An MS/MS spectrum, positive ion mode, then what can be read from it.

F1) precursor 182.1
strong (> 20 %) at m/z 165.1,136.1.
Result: Composition C9H12NO3+; not identified further. This scan alone may not settle the call. It comes off at 12.0 min. Energy setting: 35.

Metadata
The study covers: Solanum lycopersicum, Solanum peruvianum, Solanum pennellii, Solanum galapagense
Acquired on: LTQ-FT (Thermo Fisher Scientific)
Sample: tissue: fruit; cultivar: Furikoma; organism: Solanum lycopersicum
Project: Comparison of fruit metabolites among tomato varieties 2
